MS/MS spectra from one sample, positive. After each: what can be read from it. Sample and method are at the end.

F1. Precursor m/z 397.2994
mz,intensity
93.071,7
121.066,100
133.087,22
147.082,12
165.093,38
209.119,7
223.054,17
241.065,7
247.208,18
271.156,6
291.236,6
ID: Assigned ions: 247.208 C17H27O+, 209.119 C12H17O3+, 165.093 C10H13O2+, 147.082 C10H11O+, 121.066 C8H9O+, 93.071 C7H9+. Tentatively nonoxynol 4, CCCCCCCCCc1ccc(OCCOCCOCCOCCO)cc1 or a related isomer (C23H40O5, [M+H]+). RT = 21.2 min.
Possible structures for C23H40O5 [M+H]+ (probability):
- nonoxynol 4, CCCCCCCCCc1ccc(OCCOCCOCCOCCO)cc1 0.18
- CCCCCCC(C)(C)c1ccc(OCCOCCOCCOCCO)cc1 0.09
- none of these 0.73

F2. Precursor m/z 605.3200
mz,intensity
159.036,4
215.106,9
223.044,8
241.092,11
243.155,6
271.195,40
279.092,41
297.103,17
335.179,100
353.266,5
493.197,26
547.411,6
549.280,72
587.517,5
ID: Likely Bis (2,4-di-tert-butylphenyl) pentaerythritol diphosphite, CC(C)(C)c1ccc(OP2OCC3(CO2)COP(Oc2ccc(C(C)(C)C)cc2C(C)(C)C)OC3)c(C(C)(C)C)c1 (C33H50O6P2, [M+H]+). Likely class: Benzene and substituted derivatives. A better scan would help confirm this. RT = 21.2 min.
Possible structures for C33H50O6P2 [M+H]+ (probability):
- Bis (2,4-di-tert-butylphenyl) pentaerythritol diphosphite, CC(C)(C)c1ccc(OP2OCC3(CO2)COP(Oc2ccc(C(C)(C)C)cc2C(C)(C)C)OC3)c(C(C)(C)C)c1 0.73
- none of these 0.27

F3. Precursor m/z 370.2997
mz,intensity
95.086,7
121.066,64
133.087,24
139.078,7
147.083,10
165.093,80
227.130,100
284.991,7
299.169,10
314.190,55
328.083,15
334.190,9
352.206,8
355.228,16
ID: C21H40NO4+; most likely C21H36O4 as [M+NH4]+. No structure assigned. RT = 21.2 min

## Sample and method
Organism: Mus musculus
Mass spectrometer: LTQ Orbitrap Velos
Study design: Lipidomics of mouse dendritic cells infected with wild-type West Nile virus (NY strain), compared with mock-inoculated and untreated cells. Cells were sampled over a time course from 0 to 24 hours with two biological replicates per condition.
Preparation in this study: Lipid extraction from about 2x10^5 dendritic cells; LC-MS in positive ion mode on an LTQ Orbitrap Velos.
Sample metadata: material: dendritic cells; time: 12 h; method: lipidomics, positive mode, LTQ Orbitrap Velos; treatment: West Nile virus wild type (WNV-NY)
Data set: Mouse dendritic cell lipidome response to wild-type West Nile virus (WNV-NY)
Keywords: omics, proteomics, West Nile virus
Repository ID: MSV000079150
